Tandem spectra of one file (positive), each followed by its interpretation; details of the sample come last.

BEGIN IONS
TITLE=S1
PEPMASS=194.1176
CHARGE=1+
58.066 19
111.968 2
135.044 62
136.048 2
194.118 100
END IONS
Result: [M]+ of C11H16NO2; a weak lead is (4-carboxyphenyl)methyl-trimethylazanium, C[N+](C)(C)Cc1ccc(C(=O)O)cc1 or something close to it. Observed at 3 s.
Fragment ions: 194.118 = C11H16NO2+ precursor; 135.044 = C8H7O2+; 58.066 = C3H8N+
Possible structures for C11H16NO2 [M]+ (probability): 48% (4-carboxyphenyl)methyl-trimethylazanium, C[N+](C)(C)Cc1ccc(C(=O)O)cc1; 6% (3-carboxyphenyl)methyl-trimethylazanium, C[N+](C)(C)Cc1cccc(C(=O)O)c1; 46% not listed

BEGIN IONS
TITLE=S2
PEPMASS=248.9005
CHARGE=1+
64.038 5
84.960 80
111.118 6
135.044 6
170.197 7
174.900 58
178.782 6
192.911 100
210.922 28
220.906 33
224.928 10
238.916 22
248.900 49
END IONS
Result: Likely inorganic or metal-containing ion. Observed at 4 s.

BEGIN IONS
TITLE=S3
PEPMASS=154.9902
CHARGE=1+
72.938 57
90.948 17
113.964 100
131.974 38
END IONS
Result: Likely inorganic or metal-containing ion. Observed at 5 s.

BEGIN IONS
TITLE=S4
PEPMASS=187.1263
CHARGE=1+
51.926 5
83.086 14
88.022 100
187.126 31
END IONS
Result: C9H19N2S+; most likely C9H18N2S as [M+H]+. No structure assigned. Observed at 6 s.
Fragment ions: 187.126 = C9H19N2S+ precursor; 88.022 = C3H6NS+; 83.086 = C6H11+
Possible structures for C9H18N2S [M+H]+ (probability): 4% N-ethyl-4-propan-2-yl-1,3-thiazinan-2-imine, CCN=C1NC(C(C)C)CCS1; 4% 3-butyl-2,3,6,7-tetrahydro-1,4-thiazepin-5-amine, CCCCC1CSCCC(N)=N1; 3% CSCC(N)=NC1CCCCC1 (in silico); 89% not listed

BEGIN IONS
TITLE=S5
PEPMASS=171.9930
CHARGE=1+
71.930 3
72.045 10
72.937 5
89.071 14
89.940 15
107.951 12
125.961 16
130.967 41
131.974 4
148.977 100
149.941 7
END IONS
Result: Likely inorganic or metal-containing ion. Observed at 7 s.

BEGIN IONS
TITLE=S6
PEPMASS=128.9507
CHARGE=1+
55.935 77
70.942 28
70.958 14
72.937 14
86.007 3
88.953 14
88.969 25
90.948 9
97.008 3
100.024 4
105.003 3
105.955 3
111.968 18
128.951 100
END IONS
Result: Likely inorganic or metal-containing ion. Observed at 12 s.

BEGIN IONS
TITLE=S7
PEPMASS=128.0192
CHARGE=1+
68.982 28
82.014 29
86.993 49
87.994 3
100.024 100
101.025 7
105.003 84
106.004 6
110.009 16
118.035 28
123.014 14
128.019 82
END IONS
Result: Reads as magnesium adduct ion (MgC3H6NO3+). Observed at 12 s.

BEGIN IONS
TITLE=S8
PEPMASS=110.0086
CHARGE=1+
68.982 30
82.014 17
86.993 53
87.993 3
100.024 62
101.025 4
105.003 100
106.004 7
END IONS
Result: Reads as magnesium adduct ion (MgC3H4NO2+). Observed at 13 s.

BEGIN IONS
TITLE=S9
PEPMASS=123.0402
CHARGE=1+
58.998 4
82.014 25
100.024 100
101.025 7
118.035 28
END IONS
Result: Reads as magnesium adduct ion (MgC4H7N2O+). Observed at 13 s.

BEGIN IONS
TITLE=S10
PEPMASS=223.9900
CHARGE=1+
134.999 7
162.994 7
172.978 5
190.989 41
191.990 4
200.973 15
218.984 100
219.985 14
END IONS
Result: Likely metal adduct ion. Observed at 13 s.

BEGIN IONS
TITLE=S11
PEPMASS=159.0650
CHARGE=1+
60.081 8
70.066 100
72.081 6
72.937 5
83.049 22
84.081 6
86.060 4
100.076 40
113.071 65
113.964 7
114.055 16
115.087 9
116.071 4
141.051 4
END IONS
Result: Fragments with one fitting formula: 114.055 C5H8NO2+, 113.071 C5H9N2O+, 83.049 C5H7O+. Observed at 13 s.

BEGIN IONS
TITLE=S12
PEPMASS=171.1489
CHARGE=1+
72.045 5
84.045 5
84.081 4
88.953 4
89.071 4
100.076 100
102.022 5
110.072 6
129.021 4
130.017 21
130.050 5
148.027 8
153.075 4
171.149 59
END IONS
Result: The ion is C9H19N2O+. A better scan would help confirm this. Observed at 14 s.
Fragment ions: 171.149 = C9H19N2O+ precursor; 100.076 = C5H10NO+; 84.081 = C5H10N+; 84.045 = C4H6NO+; 72.045 = C3H6NO+

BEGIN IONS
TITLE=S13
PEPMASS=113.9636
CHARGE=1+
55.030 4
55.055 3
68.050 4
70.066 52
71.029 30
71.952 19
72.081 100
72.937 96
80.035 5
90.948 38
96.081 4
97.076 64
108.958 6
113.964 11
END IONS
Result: Reads as iron adduct ion (FeC2H4NO+). Observed at 14 s.

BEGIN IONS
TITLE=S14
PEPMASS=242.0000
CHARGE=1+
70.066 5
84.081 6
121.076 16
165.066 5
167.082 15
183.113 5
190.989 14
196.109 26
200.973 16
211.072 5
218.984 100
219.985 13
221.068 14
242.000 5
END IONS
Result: Likely inorganic or metal-containing ion. A better scan would help confirm this. Observed at 14 s.

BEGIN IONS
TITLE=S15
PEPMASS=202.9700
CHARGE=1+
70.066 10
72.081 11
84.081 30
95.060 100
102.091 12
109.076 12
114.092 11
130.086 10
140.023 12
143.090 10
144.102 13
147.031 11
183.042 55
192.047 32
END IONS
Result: Unassigned. Observed at 15 s.

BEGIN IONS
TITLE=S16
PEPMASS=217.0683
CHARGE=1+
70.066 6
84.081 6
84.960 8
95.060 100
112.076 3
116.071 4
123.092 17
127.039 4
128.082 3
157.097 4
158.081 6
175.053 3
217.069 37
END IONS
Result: Ion formula probably C7H14NaO6+. A better scan would help confirm this. Much of the strong signal is not assigned to this ion. Observed at 15 s.

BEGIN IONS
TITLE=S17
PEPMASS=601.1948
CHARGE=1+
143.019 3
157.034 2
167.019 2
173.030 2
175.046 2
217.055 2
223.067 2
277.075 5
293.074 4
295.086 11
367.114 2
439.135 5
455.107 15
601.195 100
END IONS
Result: The ion is C21H38NaO18+. This ion alone may not settle the call. Observed at 17 s.

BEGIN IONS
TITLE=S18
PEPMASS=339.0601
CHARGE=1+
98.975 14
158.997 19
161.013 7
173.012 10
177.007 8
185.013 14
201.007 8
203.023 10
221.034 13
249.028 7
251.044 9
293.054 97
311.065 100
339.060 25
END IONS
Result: Likely metal adduct ion. Observed at 17 s.

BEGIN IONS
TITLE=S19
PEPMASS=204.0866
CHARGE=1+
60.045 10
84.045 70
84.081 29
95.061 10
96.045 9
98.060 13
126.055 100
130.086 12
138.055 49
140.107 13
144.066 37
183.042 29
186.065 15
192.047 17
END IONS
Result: Likely N-acetylglucosamine, CC(=O)NC1C(O)OC(CO)C(O)C1O or a close isomer (C8H15NO6, [M+H-H2O]+). Likely class: Organooxygen compounds. Observed at 19 s.
Fragment ions: 144.066 = C6H10NO3+; 138.055 = C7H8NO2+; 130.086 = C6H12NO2+; 126.055 = C6H8NO2+; 98.060 = C5H8NO+; 96.045 = C5H6NO+; 84.081 = C5H10N+; 84.045 = C4H6NO+; 60.045 = C2H6NO+
Possible structures for C8H15NO6 [M+H-H2O]+ (probability): 43% N-acetylglucosamine, CC(=O)NC1C(O)OC(CO)C(O)C1O; 5% N-Acetyl-D-Mannosamine, CC(=O)NC(C=O)C(O)C(O)C(O)CO; 52% not listed

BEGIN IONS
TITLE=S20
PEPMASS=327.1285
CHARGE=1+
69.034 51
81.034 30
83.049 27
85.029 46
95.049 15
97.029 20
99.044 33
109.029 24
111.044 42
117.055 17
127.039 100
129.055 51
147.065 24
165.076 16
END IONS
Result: The ion is C12H23O10+. Likely class: Fatty Acyls. Observed at 20 s.
Fragment ions: 165.076 = C6H13O5+; 147.065 = C6H11O4+; 129.055 = C6H9O3+; 127.039 = C6H7O3+; 117.055 = C5H9O3+; 111.044 = C6H7O2+; 109.029 = C6H5O2+; 99.044 = C5H7O2+; 97.029 = C5H5O2+; 95.049 = C6H7O+; 85.029 = C4H5O2+; 83.049 = C5H7O+; 81.034 = C5H5O+; 69.034 = C4H5O+
Possible structures for C12H24O11 [M+H-H2O]+ (probability): 28% maltitol, OCC(O)C(O)C(OC1OC(CO)C(O)C(O)C1O)C(O)CO; 3% alpha-Galf-(1->2)-Gal-OH, OCC(O)C(O)C(O)C(CO)OC1OC(C(O)CO)C(O)C1O; 69% not listed

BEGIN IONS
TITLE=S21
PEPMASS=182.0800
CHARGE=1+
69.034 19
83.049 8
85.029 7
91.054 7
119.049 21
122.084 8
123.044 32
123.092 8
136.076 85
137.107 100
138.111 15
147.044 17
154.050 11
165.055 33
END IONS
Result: Tyrosine, NC(Cc1ccc(O)cc1)C(=O)O; C9H11NO3, [M+H]+. No standard was run. Likely class: Carboxylic acids and derivatives. Observed at 21 s.
Fragment ions: 165.055 = C9H9O3+; 154.050 = C7H8NO3+; 147.044 = C9H7O2+; 136.076 = C8H10NO+ tyrosine immonium; 123.044 = C7H7O2+; 119.049 = C8H7O+; 91.054 = C7H7+ benzyl/tropylium; 85.029 = C4H5O2+; 83.049 = C5H7O+; 69.034 = C4H5O+
Possible structures for C9H11NO3 [M+H]+ (probability): 95% Tyrosine, NC(Cc1ccc(O)cc1)C(=O)O; 5% not listed

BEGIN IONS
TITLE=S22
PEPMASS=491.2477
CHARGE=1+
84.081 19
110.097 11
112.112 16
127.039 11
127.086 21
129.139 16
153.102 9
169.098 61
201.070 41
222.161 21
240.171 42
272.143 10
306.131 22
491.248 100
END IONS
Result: Fragments with one fitting formula: 169.098 C8H13N2O2+, 153.102 C8H13N2O+, 129.139 C7H17N2+, 127.086 C6H11N2O+, 127.039 C6H7O3+, 112.112 C7H14N+, 110.097 C7H12N+, 84.081 C5H10N+. Commonly read as 84.081 (lysine or pipecolate immonium), though other structures fit. Observed at 21 s.

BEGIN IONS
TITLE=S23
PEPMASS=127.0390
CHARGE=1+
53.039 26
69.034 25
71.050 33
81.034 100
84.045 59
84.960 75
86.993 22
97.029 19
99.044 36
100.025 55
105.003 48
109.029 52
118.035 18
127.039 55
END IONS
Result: The ion is C6H7O3+. Observed at 21 s.

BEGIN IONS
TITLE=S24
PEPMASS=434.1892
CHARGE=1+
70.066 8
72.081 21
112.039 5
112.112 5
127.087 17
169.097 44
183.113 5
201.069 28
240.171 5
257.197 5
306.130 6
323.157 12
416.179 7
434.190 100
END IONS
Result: C17H32N5O4S2+; most likely C17H31N5O4S2 as [M+H]+. No structure assigned. Likely class: Carboxylic acids and derivatives. Observed at 22 s.
Fragment ions: 434.190 = C17H32N5O4S2+ precursor; 416.179 = C17H30N5O3S2+; 323.157 = C12H27N4O2S2+; 306.130 = C12H24N3O2S2+; 257.197 = C12H25N4O2+; 240.171 = C12H22N3O2+; 183.113 = C9H15N2O2+; 169.097 = C8H13N2O2+; 127.087 = C6H11N2O+; 112.112 = C7H14N+; 112.039 = C5H6NO2+; 72.081 = C4H10N+; 70.066 = C4H8N+

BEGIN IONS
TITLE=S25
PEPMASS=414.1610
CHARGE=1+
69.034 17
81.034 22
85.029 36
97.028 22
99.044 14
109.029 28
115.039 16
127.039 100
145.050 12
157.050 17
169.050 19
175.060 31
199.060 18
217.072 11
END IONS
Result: C15H28NO12+; most likely C15H24O12 as [M+NH4]+. No structure assigned. Observed at 23 s.
Fragment ions: 217.072 = C9H13O6+; 199.060 = C9H11O5+; 175.060 = C7H11O5+; 169.050 = C8H9O4+; 157.050 = C7H9O4+; 145.050 = C6H9O4+; 127.039 = C6H7O3+; 115.039 = C5H7O3+; 109.029 = C6H5O2+; 99.044 = C5H7O2+; 97.028 = C5H5O2+; 85.029 = C4H5O2+; 81.034 = C5H5O+; 69.034 = C4H5O+

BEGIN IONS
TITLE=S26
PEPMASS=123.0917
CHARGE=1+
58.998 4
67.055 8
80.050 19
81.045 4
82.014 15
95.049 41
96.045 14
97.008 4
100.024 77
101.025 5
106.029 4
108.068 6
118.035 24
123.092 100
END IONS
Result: Ion formula probably C7H11N2+. A better scan would help confirm this. Observed at 24 s.

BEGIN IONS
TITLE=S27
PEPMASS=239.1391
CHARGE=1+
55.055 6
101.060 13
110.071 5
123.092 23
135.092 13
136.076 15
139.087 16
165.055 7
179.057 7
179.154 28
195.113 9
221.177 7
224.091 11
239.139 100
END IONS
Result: C12H19N2O3+; most likely C12H18N2O3 as [M+H]+. No structure assigned. Observed at 24 s.
Fragment ions: 239.139 = C12H19N2O3+ precursor; 195.113 = C10H15N2O2+; 179.057 = C9H9NO3+•; 165.055 = C9H9O3+; 139.087 = C7H11N2O+; 136.076 = C8H10NO+; 135.092 = C8H11N2+; 123.092 = C7H11N2+; 101.060 = C5H9O2+; 55.055 = C4H7+
Possible structures for C12H18N2O3 [M+H]+ (probability): 37% NCCCNC(Cc1ccc(O)cc1)C(=O)O; 63% not listed

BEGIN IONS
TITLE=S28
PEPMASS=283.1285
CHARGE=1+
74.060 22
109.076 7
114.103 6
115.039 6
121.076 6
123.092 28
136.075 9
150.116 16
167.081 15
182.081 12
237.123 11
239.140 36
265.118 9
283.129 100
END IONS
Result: C13H19N2O5+; most likely C13H18N2O5 as [M+H]+. No structure assigned. Likely class: Carboxylic acids and derivatives. A better scan would help confirm this. Observed at 25 s.
Fragment ions: 283.129 = C13H19N2O5+ precursor; 265.118 = C13H17N2O4+; 239.140 = C12H19N2O3+; 237.123 = C12H17N2O3+; 182.081 = C9H12NO3+; 167.081 = C8H11N2O2+; 150.116 = C9H14N2+•; 136.075 = C8H10NO+; 123.092 = C7H11N2+; 121.076 = C7H9N2+; 115.039 = C5H7O3+; 109.076 = C6H9N2+; 74.060 = C3H8NO+
Possible structures for C13H18N2O5 [M+H]+ (probability): 32% Thr-Tyr, CC(O)C(N)C(=O)NC(Cc1ccc(O)cc1)C(=O)O; 3% COCC(N)C(=O)NC(Cc1ccc(O)cc1)C(=O)O; 65% not listed

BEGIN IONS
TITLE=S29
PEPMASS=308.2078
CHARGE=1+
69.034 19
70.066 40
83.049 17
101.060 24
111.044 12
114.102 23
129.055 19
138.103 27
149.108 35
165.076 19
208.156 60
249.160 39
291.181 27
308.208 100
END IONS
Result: Candidate ion formulas, none certain: C15H26N5O2+ (score 0.74, explains 90%). The first would be C15H25N5O2 as [M+H]+. Assuming C15H26N5O2+: peaks explained: 291.181 C15H23N4O2+, 249.160 C14H21N2O2+, 208.156 C10H18N5+, 149.108 C9H13N2+, 138.103 C7H12N3+, 114.102 C5H12N3+, 111.044 C6H7O2+, 101.060 C5H9O2+, 83.049 C5H7O+, 70.066 C4H8N+, 69.034 C4H5O+. Neutral losses: NH3 to 291.181. Observed at 25 s.

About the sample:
Species: Rattus norvegicus
Instrument: Q Exactive
Preparation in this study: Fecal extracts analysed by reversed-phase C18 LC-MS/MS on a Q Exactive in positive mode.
Setting: chronic disruption of rhythms
Treatment: prebiotic diet
Material: feces
Data set: ONR Primary - Rat - fecal
Repository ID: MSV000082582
